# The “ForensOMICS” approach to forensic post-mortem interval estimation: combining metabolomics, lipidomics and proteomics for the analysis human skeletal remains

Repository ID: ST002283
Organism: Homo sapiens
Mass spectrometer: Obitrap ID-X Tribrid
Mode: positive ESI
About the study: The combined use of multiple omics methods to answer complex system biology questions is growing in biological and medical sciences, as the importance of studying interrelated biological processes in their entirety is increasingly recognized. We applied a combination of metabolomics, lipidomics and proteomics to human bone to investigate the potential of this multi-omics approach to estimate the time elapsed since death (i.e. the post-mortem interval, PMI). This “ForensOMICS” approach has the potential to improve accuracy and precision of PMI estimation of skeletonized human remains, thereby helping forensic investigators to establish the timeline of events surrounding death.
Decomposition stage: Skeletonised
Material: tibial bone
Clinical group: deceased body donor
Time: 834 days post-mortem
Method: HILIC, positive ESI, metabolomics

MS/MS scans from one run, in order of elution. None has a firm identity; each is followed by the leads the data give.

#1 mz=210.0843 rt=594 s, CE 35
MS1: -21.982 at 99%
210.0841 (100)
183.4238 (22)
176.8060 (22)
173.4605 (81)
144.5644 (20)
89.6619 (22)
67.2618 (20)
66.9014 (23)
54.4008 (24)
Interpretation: Composition C7H13N3NaO3+; not identified further. This ion alone may not settle the call. Much of the strong signal is not assigned to this ion.

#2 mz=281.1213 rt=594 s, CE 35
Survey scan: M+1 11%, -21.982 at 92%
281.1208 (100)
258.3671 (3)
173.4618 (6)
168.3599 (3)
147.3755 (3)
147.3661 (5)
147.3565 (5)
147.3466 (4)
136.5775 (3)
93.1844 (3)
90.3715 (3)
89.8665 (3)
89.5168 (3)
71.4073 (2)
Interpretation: Composition C10H18N4NaO4+; not identified further. This ion alone may not settle the call.

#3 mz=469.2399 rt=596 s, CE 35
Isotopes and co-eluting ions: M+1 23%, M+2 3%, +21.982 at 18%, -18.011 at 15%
469.2393 (100) C20H33N6O7+ precursor
394.2063 (10) C18H28N5O5+ (loss of C2H5NO2)
392.0789 (8)
348.9432 (6)
340.4123 (8)
309.7795 (6)
301.1498 (40) C12H21N4O5+
269.1598 (8) C12H21N4O3+
248.1172 (7) C16H14N3+
244.1282 (36) C10H18N3O4+
242.1482 (8) C11H20N3O3+
226.1178 (41) C10H16N3O3+
169.0964 (28) C8H13N2O2+
155.0808 (27) C7H11N2O2+
141.1016 (23) C7H13N2O+
127.0859 (34) C6H11N2O+
119.9633 (6)
83.0444 (6)
70.0647 (86) C4H8N+
Interpretation: Likely formula C20H32N6O7 ([M+H]+, ion C20H33N6O7+). Class: Polypeptides. Confidence 0.80.

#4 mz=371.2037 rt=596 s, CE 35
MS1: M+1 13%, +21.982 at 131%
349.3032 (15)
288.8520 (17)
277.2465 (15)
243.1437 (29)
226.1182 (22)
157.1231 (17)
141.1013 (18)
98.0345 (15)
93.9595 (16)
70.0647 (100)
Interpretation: Unassigned.

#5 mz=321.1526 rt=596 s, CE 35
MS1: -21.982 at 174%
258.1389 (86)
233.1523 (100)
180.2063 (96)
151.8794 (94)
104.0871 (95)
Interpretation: Composition C13H22N4NaO4+; not identified further. This ion alone may not settle the call. Much of the strong signal is not assigned to this ion.

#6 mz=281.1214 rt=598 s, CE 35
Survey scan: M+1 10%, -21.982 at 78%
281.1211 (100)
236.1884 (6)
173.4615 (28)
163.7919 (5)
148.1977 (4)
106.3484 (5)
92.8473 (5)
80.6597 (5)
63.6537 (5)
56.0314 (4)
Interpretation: Composition C10H18N4NaO4+; not identified further. This ion alone may not settle the call.

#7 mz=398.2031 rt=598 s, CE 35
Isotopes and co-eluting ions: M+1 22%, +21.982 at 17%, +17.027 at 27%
398.2029 (44) C17H28N5O6+ precursor
319.8711 (14)
308.9559 (15)
283.1391 (71) C12H19N4O4+
255.1447 (19) C11H19N4O3+
233.8736 (13)
226.1175 (43) C10H16N3O3+
212.1025 (20) C9H14N3O3+
208.1079 (17) C10H14N3O2+
203.8569 (14)
173.0914 (52) C7H13N2O3+
155.0809 (66) C7H11N2O2+
150.1026 (13) C8H12N3+
134.8299 (13)
127.0860 (100) C6H11N2O+
126.8942 (17)
116.0701 (44) C5H10NO2+
107.0150 (19)
70.0647 (96) C4H8N+
Interpretation: [M+H]+ of C17H27N5O6; probably CC(NC(=O)C1CCCN1C(=O)CN)C(=O)NCC(=O)N1CCCC1C(=O)O or a near isomer. Class: Polypeptides. Confidence 0.77.
Ranked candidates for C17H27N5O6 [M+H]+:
- 77% CC(NC(=O)C1CCCN1C(=O)CN)C(=O)NCC(=O)N1CCCC1C(=O)O
- 23% other

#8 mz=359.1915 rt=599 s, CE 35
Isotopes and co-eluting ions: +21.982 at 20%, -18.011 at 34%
347.9266 (19)
189.0862 (100) C7H13N2O4+
116.9324 (21)
86.0960 (22) C5H12N+
86.0597 (57) C4H8NO+
Interpretation: Likely formula C15H26N4O6 ([M+H]+, ion C15H27N4O6+). Class: Carboxylic acids and derivatives. This scan alone may not settle the call. Confidence 0.93.
Ranked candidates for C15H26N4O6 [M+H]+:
- 9% CC(C)CC(NC(=O)CN)C(=O)N1CC(O)CC1C(=O)NCC(=O)O (in silico)
- 4% CCC(C)C(NC(=O)CN)C(=O)N1CC(O)CC1C(=O)NCC(=O)O (in silico)
- 87% other

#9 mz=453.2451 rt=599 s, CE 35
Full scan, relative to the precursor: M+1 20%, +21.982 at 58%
453.2448 (100) C20H33N6O6+ precursor
449.5506 (2)
408.6978 (2)
356.1917 (17) C15H26N5O5+ (loss of C5H7NO)
339.1656 (9)
311.1703 (7) C14H23N4O4+
268.1280 (8) C12H18N3O4+
243.1435 (3) C10H19N4O3+
226.1174 (5) C10H16N3O3+
200.9534 (2)
186.1228 (20) C8H16N3O2+
171.0758 (12) C7H11N2O3+
169.0964 (7) C8H13N2O2+
155.0806 (10) C7H11N2O2+
142.0492 (5) C6H8NO3+
141.1013 (4) C7H13N2O+
127.0858 (8) C6H11N2O+
114.0544 (6) C5H8NO2+
88.0773 (3)
86.0596 (5) C4H8NO+
70.0647 (24) C4H8N+
Interpretation: Tentative composition C20H33N6O6+. Confidence 0.52.

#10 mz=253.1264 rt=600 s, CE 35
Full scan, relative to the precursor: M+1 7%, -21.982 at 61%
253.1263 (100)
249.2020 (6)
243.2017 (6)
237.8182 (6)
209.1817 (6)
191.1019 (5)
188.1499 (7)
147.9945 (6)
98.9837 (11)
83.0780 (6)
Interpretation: Composition C9H18N4NaO3+; not identified further. This ion alone may not settle the call.

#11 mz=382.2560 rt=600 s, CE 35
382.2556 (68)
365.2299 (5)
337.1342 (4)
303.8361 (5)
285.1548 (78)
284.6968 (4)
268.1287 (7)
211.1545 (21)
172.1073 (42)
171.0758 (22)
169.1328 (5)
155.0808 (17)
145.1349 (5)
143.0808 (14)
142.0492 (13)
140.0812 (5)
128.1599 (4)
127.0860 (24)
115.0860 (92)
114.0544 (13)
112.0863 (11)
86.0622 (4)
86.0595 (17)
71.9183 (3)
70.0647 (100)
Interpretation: No annotation. The spectrum may be mixed.

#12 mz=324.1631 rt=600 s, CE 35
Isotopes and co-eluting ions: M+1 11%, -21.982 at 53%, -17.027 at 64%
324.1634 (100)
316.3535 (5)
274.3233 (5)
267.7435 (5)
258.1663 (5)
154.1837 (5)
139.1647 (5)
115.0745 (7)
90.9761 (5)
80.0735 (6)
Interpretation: Tentative composition C12H23N5NaO4+. This ion alone may not settle the call.

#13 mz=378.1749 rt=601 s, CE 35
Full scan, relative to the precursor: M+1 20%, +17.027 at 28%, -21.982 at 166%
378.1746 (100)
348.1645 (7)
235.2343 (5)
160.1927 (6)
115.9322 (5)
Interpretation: Tentative composition C15H25N5NaO5+. This ion alone may not settle the call.

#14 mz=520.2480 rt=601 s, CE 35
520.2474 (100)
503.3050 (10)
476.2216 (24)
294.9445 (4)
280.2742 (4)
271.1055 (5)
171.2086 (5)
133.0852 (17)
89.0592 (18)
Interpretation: No annotation. The spectrum may be mixed.

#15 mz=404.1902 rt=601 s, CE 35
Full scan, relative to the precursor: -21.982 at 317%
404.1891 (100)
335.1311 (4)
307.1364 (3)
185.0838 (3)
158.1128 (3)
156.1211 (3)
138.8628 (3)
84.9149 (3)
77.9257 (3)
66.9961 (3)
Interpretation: Tentative composition C17H27N5NaO5+. This ion alone may not settle the call.

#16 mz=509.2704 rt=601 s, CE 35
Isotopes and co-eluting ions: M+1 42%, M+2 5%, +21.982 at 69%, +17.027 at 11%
509.2707 (100) C23H37N6O7+ precursor
438.1979 (9)
420.1867 (6) C19H26N5O6+ (loss of C4H11NO)
396.2224 (7) C18H30N5O5+
381.1764 (7) C19H27NO7+•
347.4086 (5)
339.2019 (65) C16H27N4O4+
268.1278 (16) C12H18N3O4+
242.1490 (38) C11H20N3O3+
171.0758 (40) C7H11N2O3+
147.1532 (5)
143.0811 (7) C6H11N2O2+
129.1018 (14) C6H13N2O+
127.0861 (6) C6H11N2O+
95.0195 (4)
89.0592 (5) C4H9O2+
86.0596 (11) C4H8NO+
72.0805 (7) C4H10N+
70.0648 (27) C4H8N+
Interpretation: Tentative composition C23H37N6O7+. Confidence 0.61.

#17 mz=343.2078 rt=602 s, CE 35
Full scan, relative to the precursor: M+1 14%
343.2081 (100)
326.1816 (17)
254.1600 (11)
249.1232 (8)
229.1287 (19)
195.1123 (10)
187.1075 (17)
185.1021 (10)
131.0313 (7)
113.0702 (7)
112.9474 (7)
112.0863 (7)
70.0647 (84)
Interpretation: Losses from the precursor: NH3 to 326.1816. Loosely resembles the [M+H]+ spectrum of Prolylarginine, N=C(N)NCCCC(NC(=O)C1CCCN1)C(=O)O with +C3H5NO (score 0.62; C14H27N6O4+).

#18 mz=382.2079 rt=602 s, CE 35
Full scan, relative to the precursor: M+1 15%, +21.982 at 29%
382.2079 (100) C17H28N5O5+ precursor
327.6515 (2)
325.8753 (2)
314.1897 (2)
295.1405 (3)
285.1544 (36) C12H21N4O4+ (loss of C5H7NO)
268.1284 (5) C12H18N3O4+
257.2730 (2)
211.1546 (6) C10H19N4O+
211.1067 (4) C10H15N2O3+
172.1072 (17) C7H14N3O2+
171.0755 (14) C7H11N2O3+
155.0806 (8) C7H11N2O2+
143.0807 (8) C6H11N2O2+
142.0493 (6) C6H8NO3+
127.0860 (9) C6H11N2O+
115.0859 (58) C5H11N2O+
114.0543 (9) C5H8NO2+
112.0865 (2)
111.8594 (2)
86.0595 (11) C4H8NO+
85.8733 (2)
70.0647 (52) C4H8N+
63.9751 (2)
Interpretation: Likely formula C17H27N5O5 ([M+H]+, ion C17H28N5O5+). Confidence 0.73.
Ranked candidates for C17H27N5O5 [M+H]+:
- 16% NC(=O)C1CCCN1C(=O)CNC(=O)C1CC(O)CN1C(=O)C1CCCN1 (in silico)
- 84% other

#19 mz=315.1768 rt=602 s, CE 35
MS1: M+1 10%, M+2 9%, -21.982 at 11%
315.1765 (100) C12H23N6O4+ precursor
270.1550 (14) C11H20N5O3+ (loss of CH3NO)
245.8916 (10)
185.1025 (29) C7H13N4O2+
143.0809 (12) C6H11N2O2+
133.9370 (9)
131.0810 (27) C5H11N2O2+
115.0860 (24) C5H11N2O+
112.0863 (15) C5H10N3+
101.0427 (9)
86.0596 (42) C4H8NO+
70.0648 (24) C4H8N+
Interpretation: Likely formula C12H22N6O4 ([M+H]+, ion C12H23N6O4+). Class: Carboxylic acids and derivatives. Confidence 0.87.
Ranked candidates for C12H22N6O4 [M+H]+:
- 20% N=C(N)NCCCC(NC=O)C(=O)N1CC(O)CC1C(N)=O (in silico)
- 80% other
